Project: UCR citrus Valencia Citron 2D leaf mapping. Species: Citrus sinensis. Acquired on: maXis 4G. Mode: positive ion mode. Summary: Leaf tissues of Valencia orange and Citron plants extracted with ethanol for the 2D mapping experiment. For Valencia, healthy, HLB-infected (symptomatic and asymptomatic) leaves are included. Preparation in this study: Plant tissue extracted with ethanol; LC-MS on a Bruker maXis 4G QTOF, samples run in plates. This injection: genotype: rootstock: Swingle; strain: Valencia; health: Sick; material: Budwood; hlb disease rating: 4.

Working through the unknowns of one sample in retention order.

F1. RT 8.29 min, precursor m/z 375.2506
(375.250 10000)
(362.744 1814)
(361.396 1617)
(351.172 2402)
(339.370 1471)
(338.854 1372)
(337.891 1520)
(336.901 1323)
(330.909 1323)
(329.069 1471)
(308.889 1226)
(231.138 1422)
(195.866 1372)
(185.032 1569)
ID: Composition C21H36NaO4+; not identified further. Another ion of the same compound would help confirm this. Some main peaks are unassigned, so the spectrum may be mixed.

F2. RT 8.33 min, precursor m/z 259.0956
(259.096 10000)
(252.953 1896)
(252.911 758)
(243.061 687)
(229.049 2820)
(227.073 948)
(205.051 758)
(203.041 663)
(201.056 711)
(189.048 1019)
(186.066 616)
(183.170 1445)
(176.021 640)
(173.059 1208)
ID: No formula scored well. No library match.

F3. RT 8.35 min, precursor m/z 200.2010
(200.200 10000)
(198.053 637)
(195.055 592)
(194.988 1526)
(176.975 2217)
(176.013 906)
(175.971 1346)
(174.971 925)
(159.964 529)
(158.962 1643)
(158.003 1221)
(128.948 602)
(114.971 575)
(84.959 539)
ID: Best ion formula, uncertain: C12H26NO+.

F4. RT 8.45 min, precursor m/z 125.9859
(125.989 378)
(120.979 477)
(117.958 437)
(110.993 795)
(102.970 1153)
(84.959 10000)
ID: Probably not a sample metabolite as such: calcium adduct ion, CaC3H4NO2+. Estimated probability 0.89.

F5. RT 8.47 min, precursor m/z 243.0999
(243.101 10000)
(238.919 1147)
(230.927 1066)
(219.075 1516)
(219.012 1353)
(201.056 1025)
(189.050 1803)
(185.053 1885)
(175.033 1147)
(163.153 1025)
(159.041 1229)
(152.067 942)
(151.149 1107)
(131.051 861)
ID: Composition C15H15O3+; not identified further. This scan alone may not settle the call.

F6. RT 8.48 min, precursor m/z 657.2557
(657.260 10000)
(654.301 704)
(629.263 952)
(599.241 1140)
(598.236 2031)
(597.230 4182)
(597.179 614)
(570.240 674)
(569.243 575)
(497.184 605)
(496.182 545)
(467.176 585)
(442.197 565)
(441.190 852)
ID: Best ion formula, uncertain: C35H37N4O9+. Another ion of the same compound would help confirm this. Estimated probability 0.57.
Assigned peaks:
657.260 = C35H37N4O9+ (precursor)
629.263 = C34H37N4O8+
599.241 = C34H35N2O8+
597.230 = C33H33N4O7+
569.243 = C32H33N4O6+

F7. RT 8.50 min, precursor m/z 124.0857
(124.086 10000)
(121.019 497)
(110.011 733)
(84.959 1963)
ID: Composition C6H10N3+; not identified further. This scan alone may not settle the call.

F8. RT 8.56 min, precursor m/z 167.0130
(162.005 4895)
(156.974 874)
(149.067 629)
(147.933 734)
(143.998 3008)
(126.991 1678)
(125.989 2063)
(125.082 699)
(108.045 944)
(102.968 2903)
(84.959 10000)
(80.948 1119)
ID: Likely inorganic or metal-containing ion. Estimated probability 0.80.

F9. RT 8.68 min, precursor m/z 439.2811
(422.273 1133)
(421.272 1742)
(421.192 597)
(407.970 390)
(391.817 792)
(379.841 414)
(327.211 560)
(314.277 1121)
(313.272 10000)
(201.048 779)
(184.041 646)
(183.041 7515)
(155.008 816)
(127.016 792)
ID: C21H44O7P+; most likely C21H43O7P as [M+H]+. No structure assigned. This scan alone may not settle the call. Estimated probability 0.74.
Candidates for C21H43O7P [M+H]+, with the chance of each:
CCCCCCCCCCCCCCCC(=O)OCC(O)COP(=O)(O)OCC: 0.31
CCCCCCCCCCCCCCCC(=O)OCC(O)COP(=O)(OC)OC: 0.11
other: 0.58
Assigned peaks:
421.272 = C21H42O6P+
313.272 = C19H37O3+
183.041 = C5H12O5P+
127.016 = C2H8O4P+

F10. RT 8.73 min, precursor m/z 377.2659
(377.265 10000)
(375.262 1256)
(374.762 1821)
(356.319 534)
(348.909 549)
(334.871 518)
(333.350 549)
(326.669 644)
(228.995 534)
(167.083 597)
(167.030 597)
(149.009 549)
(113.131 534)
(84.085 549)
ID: Composition C21H38NaO4+; not identified further. Another ion of the same compound would help confirm this.

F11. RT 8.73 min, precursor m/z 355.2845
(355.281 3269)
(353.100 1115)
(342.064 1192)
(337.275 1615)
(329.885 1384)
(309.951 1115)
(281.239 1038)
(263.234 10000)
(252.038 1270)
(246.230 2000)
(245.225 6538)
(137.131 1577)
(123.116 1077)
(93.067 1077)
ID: Composition C21H39O4+; not identified further. Some main peaks are unassigned, so the spectrum may be mixed.

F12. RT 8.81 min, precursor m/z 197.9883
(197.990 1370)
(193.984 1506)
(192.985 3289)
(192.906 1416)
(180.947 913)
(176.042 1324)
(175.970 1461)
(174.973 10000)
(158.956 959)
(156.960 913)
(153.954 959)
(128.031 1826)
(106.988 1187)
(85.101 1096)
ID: Likely inorganic or metal-containing ion. This scan alone may not settle the call. Estimated probability 0.78.

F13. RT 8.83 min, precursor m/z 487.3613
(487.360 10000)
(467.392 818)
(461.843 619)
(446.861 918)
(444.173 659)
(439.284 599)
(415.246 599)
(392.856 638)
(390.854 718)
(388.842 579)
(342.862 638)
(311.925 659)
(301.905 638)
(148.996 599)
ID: Composition C25H52NaO7+; not identified further. Another ion of the same compound would help confirm this.

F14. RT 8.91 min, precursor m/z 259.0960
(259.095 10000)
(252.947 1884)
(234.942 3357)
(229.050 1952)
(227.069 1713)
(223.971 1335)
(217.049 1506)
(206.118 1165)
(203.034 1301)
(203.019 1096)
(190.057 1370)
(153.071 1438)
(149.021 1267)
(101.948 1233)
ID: Composition C15H15O4+; not identified further. This scan alone may not settle the call.

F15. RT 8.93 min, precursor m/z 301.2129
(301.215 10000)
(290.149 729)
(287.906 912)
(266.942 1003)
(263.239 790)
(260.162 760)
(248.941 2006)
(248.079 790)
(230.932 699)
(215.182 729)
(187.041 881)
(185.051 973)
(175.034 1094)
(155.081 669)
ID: Composition C18H30NaO2+; not identified further. Another ion of the same compound would help confirm this.

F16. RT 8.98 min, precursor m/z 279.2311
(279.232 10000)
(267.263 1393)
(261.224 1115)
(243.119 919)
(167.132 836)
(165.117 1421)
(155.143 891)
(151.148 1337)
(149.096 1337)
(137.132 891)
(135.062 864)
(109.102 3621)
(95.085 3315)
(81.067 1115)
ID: Composition C18H31O2+; not identified further.

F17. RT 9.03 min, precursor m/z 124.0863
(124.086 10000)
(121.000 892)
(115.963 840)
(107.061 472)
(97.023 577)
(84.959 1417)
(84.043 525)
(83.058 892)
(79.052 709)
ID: Best ion formula, uncertain: C6H10N3+. This scan alone may not settle the call.

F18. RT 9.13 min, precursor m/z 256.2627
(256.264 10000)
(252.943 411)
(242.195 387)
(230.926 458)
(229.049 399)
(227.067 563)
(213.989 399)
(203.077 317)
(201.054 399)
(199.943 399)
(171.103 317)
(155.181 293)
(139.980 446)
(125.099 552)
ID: Best ion formula, uncertain: C16H34NO+. This scan alone may not settle the call.

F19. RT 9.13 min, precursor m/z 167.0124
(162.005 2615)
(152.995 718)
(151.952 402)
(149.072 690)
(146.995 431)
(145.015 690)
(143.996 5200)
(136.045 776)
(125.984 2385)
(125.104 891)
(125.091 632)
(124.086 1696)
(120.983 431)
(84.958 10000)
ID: Likely inorganic or metal-containing ion. Estimated probability 0.80.

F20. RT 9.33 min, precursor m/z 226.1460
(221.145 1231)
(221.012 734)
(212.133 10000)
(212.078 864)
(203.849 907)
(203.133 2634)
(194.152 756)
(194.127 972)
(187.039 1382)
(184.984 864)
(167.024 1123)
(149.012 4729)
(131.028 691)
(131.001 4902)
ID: No formula scored well. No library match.

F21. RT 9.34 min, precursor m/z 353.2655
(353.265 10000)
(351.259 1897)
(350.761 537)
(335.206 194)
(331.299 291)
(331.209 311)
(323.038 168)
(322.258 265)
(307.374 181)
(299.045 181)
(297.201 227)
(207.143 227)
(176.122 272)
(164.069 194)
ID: Composition C19H38NaO4+; not identified further. Another ion of the same compound would help confirm this.

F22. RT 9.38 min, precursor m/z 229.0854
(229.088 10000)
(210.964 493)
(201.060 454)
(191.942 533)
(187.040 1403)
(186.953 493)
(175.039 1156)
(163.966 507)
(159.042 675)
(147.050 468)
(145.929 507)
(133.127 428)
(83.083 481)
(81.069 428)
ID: No formula scored well. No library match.

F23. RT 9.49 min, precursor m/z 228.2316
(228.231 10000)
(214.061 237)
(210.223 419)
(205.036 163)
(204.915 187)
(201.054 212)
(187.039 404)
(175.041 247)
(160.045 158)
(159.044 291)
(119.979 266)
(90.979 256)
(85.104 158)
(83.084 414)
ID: Best ion formula, uncertain: C14H30NO+.

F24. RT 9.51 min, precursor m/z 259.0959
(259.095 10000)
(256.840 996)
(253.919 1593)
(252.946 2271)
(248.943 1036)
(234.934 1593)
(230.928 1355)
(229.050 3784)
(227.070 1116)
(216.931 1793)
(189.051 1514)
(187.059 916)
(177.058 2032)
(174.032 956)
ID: Best ion formula, uncertain: C15H15O4+.

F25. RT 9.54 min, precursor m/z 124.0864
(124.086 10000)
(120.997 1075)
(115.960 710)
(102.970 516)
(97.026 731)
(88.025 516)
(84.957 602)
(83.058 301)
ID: Composition C6H10N3+; not identified further. This scan alone may not settle the call.

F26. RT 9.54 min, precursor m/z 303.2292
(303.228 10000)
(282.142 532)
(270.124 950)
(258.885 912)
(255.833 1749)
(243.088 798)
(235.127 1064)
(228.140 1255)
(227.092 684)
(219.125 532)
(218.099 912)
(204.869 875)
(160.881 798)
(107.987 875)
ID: Composition C18H32NaO2+; not identified further. Another ion of the same compound would help confirm this.

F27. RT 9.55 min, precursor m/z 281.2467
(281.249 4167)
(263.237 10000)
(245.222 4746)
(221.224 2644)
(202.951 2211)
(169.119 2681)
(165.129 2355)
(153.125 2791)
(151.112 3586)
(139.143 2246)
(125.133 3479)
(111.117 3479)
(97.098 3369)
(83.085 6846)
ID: Composition C18H33O2+; not identified further.

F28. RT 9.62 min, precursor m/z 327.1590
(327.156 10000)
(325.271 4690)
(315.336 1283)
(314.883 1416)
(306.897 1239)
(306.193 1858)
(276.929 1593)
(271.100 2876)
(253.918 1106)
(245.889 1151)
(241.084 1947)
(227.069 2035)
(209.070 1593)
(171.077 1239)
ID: Best ion formula, uncertain: C20H23O4+. This scan alone may not settle the call. Some main peaks are unassigned, so the spectrum may be mixed.

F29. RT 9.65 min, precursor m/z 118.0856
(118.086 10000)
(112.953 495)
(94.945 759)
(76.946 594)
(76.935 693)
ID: Best ion formula, uncertain: C5H12NO2+.
